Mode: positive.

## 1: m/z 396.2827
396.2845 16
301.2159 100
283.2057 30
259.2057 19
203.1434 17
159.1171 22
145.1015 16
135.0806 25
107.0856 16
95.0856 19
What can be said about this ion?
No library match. No confident formula. Low-mass fragments fit 159.1171 C12H15+, 145.1015 C11H13+, 135.0806 C9H11O+, 107.0856 C8H11+, 95.0856 C7H11+. Observed at 12.0 min.

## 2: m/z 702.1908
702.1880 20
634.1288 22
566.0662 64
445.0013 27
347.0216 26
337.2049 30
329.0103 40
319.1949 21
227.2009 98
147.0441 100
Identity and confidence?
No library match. No confident formula. Losses from the precursor: C5H8 to 634.1288. Observed at 12.4 min.

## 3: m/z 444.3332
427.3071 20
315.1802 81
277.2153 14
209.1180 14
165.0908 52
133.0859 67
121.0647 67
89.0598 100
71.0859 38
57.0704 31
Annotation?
Likely CC(C)(C)CC(C)(C)c1ccc(OCCOCCOCCOCCOCCO)cc1 (C24H42O6, [M+NH4]+). Class: Benzene and substituted derivatives. Confidence 0.75. Observed at 12.2 min.
Chance of each structure for C24H42O6 [M+NH4]+: CC(C)(C)CC(C)(C)c1ccc(OCCOCCOCCOCCOCCO)cc1: 0.75 | other: 0.25
Peak formulas, by exact mass: 427.3071 C24H43O6+ (NH3 lost) | 315.1802 C16H27O6+ | 209.1180 C12H17O3+ | 165.0908 C10H13O2+ | 121.0647 C8H9O+ | 71.0859 C5H11+ | 57.0704 C4H9+

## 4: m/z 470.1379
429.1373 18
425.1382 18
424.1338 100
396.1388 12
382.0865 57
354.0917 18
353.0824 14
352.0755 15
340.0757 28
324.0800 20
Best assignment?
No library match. No confident formula. Losses from the precursor: CH2O2 to 424.1338, C2H2O3 to 396.1388, C6H10O4 to 324.0800. Observed at 12.3 min.

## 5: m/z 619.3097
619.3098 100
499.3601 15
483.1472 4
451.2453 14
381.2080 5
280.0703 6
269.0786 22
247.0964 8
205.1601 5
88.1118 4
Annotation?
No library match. No confident formula. Low-mass fragments fit 88.1118 C5H14N+. Observed at 12.4 min.

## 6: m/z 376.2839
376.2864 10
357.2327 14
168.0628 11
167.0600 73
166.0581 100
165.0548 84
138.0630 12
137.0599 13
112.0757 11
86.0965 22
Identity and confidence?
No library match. No confident formula. Low-mass fragments fit 112.0757 C6H10NO+, 86.0965 C5H12N+. Observed at 12.6 min.

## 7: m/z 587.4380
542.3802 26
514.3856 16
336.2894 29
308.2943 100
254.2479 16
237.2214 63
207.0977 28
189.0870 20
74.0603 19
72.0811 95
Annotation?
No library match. Tentative formulas, best first: C30H59N4O7+ (96% of fragment height). Losses from the precursor: C2H7N to 542.3802. Low-mass fragments fit 74.0603 C3H8NO+, 72.0811 C4H10N+. Observed at 12.0 min.

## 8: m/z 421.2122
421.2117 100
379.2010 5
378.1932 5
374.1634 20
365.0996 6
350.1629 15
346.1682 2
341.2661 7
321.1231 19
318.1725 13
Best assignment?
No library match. Tentative formulas, best first: C25H29N2O4+ (76% of fragment height). Losses from the precursor: C2H2O to 379.2010. Observed at 11.9 min.

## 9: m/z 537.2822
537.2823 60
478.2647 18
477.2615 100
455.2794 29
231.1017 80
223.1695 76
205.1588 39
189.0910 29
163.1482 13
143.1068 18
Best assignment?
[M+Na]+ of C30H42O7; best candidate, uncertain: Stemphone C, CC=C(C)C(OC(C)=O)C(C)C1=CC(=O)C2=C(OC3(C)CCC4OC(C(C)(C)O)CCC4(C)C3C2)C1=O. Confidence 0.54. Observed at 12.4 min.
Chance of each structure for C30H42O7 [M+Na]+: Stemphone C, CC=C(C)C(OC(C)=O)C(C)C1=CC(=O)C2=C(OC3(C)CCC4OC(C(C)(C)O)CCC4(C)C3C2)C1=O: 0.54 | other: 0.46
Peak formulas, by exact mass: 537.2823 C30H42NaO7+ (precursor) | 477.2615 C28H38NaO5+ (C2H4O2 lost) | 455.2794 C28H39O5+ (C2H3NaO2 lost) | 231.1017 C14H15O3+ | 223.1695 C14H23O2+ | 205.1588 C14H21O+ | 189.0910 C12H13O2+ | 163.1482 C12H19+ | 143.1068 C8H15O2+

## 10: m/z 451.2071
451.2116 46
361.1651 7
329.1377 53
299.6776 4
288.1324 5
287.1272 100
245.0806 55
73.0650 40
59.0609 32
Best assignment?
Best ion formula, uncertain: C22H31N2O8+. Confidence 0.56. Observed at 12.0 min.
Peak formulas, by exact mass: 451.2116 C22H31N2O8+ (precursor) | 361.1651 C20H25O6+ (C2H6N2O2 lost) | 329.1377 C19H21O5+ | 287.1272 C17H19O4+ | 245.0806 C14H13O4+ | 73.0650 C4H9O+ | 59.0609 C2H7N2+

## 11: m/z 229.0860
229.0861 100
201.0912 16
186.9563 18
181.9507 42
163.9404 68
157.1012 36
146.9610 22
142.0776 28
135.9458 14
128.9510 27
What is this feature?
Composition C14H13O3+; not identified further. Observed at 12.1 min.

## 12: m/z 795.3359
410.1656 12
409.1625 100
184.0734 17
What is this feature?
Tentatively (+)Gomisin-M2, COc1cc2c(c(OC)c1OC)-c1c(cc3c(c1O)OCO3)CC(C)C(C)C2 or a related isomer (C22H26O6, [2M+Na]+). Class: Tannins. This ion alone may not settle the call. Confidence 0.51. Observed at 12.2 min.
Peak formulas, by exact mass: 409.1625 C22H26NaO6+ | 184.0734 C9H12O4+•

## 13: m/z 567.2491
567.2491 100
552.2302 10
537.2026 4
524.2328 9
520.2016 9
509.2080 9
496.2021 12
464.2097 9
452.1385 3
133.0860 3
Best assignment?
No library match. No confident formula. Low-mass fragments fit 133.0860 C6H13O3+. Observed at 12.4 min.

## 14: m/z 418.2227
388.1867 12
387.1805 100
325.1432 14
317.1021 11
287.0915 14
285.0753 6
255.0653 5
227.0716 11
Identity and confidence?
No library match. Tentative formulas, best first: C23H32NO6+ (55% of fragment height). If C23H32NO6+: main product ions: 387.1805 C22H27O6+, 325.1432 C20H21O4+, 317.1021 C17H17O6+, 287.0915 C16H15O5+. Losses from the precursor: CH5N to 387.1805. Observed at 12.2 min.

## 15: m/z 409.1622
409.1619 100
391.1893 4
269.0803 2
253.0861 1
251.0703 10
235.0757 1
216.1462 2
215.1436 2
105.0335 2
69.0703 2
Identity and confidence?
Tentatively (+)Gomisin-M2, COc1cc2c(c(OC)c1OC)-c1c(cc3c(c1O)OCO3)CC(C)C(C)C2 or a related isomer (C22H26O6, [M+Na]+). Class: Tannins. This ion alone may not settle the call. Confidence 0.51. Observed at 12.2 min.
Peak formulas, by exact mass: 409.1619 C22H26NaO6+ (precursor) | 269.0803 C16H13O4+ | 253.0861 C16H13O3+ | 251.0703 C16H11O3+ | 235.0757 C16H11O2+ | 215.1436 C15H19O+ | 105.0335 C7H5O+ | 69.0703 C5H9+

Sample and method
Acquired on: Q-Exactive plus
Study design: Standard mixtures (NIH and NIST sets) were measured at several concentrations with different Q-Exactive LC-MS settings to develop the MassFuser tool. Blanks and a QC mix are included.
Method: MS1 resolution 35K, TOP4
Dose: concentration level 1
Run type: standard
Material: NIH standard mixture
Project: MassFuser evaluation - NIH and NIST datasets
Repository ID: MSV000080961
